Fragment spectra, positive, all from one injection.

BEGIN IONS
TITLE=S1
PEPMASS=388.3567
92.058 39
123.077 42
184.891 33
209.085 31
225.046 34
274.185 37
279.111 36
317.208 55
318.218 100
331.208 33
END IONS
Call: Tentative composition C24H47NNaO+. Another ion of the same compound would help confirm this. Some main peaks are unassigned, so the spectrum may be mixed. Elutes at 10.0 min.

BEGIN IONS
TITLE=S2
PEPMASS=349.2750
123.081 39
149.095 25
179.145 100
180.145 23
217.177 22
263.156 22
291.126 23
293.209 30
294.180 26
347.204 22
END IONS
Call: Tentative composition C22H37O3+. A better scan would help confirm this. Some main peaks are unassigned, so the spectrum may be mixed. Elutes at 11.8 min.

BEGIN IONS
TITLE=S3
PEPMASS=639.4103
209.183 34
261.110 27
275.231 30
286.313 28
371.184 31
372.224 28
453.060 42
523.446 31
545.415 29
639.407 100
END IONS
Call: Tentative composition C33H60NaO10+. Another ion of the same compound would help confirm this. Some main peaks are unassigned, so the spectrum may be mixed. Elutes at 7.0 min.

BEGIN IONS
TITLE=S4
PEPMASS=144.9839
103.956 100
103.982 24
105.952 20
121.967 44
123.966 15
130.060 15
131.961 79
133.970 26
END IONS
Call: Reads as inorganic or metal-containing ion. Elutes at 10.3 min.

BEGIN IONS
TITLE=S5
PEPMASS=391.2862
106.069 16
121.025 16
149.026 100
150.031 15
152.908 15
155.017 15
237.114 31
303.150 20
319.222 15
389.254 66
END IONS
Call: Tentative composition C24H39O4+. Some main peaks are unassigned, so the spectrum may be mixed. Elutes at 9.2 min.

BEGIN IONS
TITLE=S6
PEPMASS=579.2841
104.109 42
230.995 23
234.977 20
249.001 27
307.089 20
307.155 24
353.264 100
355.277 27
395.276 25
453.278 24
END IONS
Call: A weak lead: SQMG 16:0, C25H48O11S, [M+Na]+. A better scan would help confirm this. Elutes at 6.8 min.
Assigned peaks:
- 453.278 C23H42NaO7+ loss of C2H6O4S
- 234.977 C3H7O10S+

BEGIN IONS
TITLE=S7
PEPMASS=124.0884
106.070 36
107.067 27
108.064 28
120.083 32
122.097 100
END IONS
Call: Tentative composition C6H10N3+. Some main peaks are unassigned, so the spectrum may be mixed. Elutes at 9.8 min.

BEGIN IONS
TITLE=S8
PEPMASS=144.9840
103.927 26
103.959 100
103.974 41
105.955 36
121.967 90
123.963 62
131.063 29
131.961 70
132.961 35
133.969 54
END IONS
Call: Reads as inorganic or metal-containing ion. Elutes at 12.4 min.

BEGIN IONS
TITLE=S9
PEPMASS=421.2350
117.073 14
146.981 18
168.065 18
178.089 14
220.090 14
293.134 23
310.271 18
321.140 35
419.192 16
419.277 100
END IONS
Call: Tentative composition C18H39NaO7P+. Some main peaks are unassigned, so the spectrum may be mixed. Elutes at 6.9 min.

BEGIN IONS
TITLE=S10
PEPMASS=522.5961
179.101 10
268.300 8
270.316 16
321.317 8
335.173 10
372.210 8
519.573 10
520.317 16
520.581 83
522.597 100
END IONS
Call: Tentative composition C36H76N+. Elutes at 10.6 min.

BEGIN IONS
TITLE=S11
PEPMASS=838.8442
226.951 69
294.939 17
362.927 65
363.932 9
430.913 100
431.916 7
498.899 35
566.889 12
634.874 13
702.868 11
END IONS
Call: Probably not a sample metabolite as such: salt cluster ion, C12H8O20F6Na11+. Elutes at 13.2 min.

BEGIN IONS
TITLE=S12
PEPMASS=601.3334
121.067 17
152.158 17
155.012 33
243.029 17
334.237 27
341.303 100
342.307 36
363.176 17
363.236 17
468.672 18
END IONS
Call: Tentative composition C27H54O12P+. Elutes at 7.0 min.
Assigned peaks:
- 363.236 C18H35O7+
- 363.176 C13H32O9P+
- 341.303 C21H41O3+

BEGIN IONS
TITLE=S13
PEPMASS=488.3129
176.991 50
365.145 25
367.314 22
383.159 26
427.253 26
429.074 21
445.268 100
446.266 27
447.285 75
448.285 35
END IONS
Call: A weak lead: LPE O-18:1, C23H48NO6P, [M+Na]+. Elutes at 7.2 min.
Assigned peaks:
- 446.266 C20H42NNaO6P+ loss of C3H6
- 445.268 C21H43NaO6P+ loss of C2H5N

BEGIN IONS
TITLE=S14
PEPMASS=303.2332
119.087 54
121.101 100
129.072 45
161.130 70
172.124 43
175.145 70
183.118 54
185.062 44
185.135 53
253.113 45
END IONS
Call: Tentative composition C20H31O2+. Some main peaks are unassigned, so the spectrum may be mixed. Elutes at 7.7 min.

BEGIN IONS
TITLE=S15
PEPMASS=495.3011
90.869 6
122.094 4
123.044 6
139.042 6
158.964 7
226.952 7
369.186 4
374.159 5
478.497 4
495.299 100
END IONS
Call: Tentative composition C29H45NaO3P+. Another ion of the same compound would help confirm this. Elutes at 9.2 min.

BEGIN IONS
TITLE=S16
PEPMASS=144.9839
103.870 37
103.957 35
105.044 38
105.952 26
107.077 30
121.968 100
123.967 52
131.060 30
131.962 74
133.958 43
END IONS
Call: Reads as inorganic or metal-containing ion. Elutes at 10.9 min.

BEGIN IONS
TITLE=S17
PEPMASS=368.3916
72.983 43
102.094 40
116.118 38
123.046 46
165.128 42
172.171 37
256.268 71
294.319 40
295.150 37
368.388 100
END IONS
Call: Tentative composition C24H50NO+. A better scan would help confirm this. Some main peaks are unassigned, so the spectrum may be mixed. Elutes at 10.8 min.

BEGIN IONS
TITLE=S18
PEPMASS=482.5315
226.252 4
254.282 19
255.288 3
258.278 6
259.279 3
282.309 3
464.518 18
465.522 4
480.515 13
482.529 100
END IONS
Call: Ion C32H68NO+, likely [M+H]+ of C32H67NO; structure open. A better scan would help confirm this. Elutes at 9.5 min.
Assigned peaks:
- 482.529 C32H68NO+ (precursor)
- 464.518 C32H66N+ loss of H2O
- 258.278 C16H36NO+
- 254.282 C17H36N+
- 226.252 C15H32N+
Candidates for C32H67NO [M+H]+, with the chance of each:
- N-hexadecylhexadecan-1-amine oxide, CCCCCCCCCCCCCCCC[NH+]([O-])CCCCCCCCCCCCCCCC (0.19)
- other (0.81)

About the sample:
Organisms in the study include: Acropora, Porites
MS platform: maXis
Material: coral or algae tissue disc
Transect sample: B
Extract: 70% methanol
Setting: Flint island
Method: maXis qTOF positive mode
Dataset: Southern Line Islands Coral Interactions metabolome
